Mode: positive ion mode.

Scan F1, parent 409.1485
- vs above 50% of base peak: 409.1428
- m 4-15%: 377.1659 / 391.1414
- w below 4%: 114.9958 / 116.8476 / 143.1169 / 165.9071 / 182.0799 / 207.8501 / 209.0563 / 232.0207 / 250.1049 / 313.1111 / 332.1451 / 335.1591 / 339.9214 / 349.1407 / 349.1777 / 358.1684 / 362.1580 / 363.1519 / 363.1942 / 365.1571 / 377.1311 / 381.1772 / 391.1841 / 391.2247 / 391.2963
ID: Composition C20H25O9+; not identified further. This scan alone may not settle the call. tR 270 s.

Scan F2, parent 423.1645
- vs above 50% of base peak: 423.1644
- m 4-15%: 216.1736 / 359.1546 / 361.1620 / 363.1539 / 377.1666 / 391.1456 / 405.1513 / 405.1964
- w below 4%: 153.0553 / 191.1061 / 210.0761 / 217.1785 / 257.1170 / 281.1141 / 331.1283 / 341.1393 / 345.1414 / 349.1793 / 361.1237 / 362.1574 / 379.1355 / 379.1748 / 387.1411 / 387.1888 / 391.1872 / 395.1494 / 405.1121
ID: Tentative composition C21H27O9+. tR 275 s.

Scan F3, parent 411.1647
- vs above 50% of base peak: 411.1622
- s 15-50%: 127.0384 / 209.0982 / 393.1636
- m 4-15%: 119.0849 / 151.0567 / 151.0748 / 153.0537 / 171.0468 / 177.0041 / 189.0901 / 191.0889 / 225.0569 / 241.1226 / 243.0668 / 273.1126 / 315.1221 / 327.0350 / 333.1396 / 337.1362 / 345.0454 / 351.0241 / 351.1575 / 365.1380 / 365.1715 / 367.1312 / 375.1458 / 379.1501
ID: Composition C20H27O9+; not identified further. This scan alone may not settle the call. tR 275 s.

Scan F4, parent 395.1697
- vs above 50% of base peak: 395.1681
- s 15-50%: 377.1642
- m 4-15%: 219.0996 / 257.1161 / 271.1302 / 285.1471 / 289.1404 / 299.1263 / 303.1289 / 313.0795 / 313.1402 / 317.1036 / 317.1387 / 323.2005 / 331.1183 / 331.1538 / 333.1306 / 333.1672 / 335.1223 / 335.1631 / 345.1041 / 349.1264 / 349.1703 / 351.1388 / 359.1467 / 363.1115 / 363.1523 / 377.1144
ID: C20H27O8+; most likely C20H26O8 as [M+H]+. No structure assigned. tR 277 s.

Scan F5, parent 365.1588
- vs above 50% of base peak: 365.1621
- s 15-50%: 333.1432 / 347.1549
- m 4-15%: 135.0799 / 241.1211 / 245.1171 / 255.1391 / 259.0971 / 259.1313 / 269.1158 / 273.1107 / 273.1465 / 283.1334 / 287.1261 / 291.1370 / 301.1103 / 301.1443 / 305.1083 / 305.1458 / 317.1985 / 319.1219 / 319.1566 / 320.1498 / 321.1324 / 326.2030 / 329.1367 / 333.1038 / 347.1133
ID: Precursor loses 2 H2O to 329.1367. Small ions: 135.0799 C9H11O+. No confident formula. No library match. tR 277 s.

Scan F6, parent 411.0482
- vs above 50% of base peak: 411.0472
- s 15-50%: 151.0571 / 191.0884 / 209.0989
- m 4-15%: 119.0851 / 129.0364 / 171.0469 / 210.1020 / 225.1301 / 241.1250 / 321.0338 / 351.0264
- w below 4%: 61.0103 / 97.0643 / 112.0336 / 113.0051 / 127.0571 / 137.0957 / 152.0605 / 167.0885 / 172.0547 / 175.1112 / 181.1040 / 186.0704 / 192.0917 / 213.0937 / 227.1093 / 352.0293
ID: Precursor loses C2H4O2 to 351.0264. Small ions: 119.0851 C9H11+. Ranked ion formulas (unconfirmed): C16H20BrN4O2S+, score 0.35; C19H20ClO4S2+, score 0.08. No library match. tR 278 s.

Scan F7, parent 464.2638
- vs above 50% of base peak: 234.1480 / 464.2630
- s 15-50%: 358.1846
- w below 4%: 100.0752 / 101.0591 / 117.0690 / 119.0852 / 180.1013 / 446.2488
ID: Tentative composition C25H38NO7+. tR 278 s.
Peak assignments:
- 234.1480 C14H20NO2+
- 358.1846 C17H28NO7+
- 464.2630 C25H38NO7+ (precursor)

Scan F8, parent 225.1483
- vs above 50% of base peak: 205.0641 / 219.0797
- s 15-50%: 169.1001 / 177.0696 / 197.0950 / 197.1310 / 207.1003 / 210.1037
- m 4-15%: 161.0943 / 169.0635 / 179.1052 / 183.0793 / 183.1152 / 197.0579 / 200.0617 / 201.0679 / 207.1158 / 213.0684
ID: Composition C13H21O3+; not identified further. This scan alone may not settle the call. tR 279 s.

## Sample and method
Source given for the study: environmental samples
MS platform: LTQ Orbitrap Elite
Sample: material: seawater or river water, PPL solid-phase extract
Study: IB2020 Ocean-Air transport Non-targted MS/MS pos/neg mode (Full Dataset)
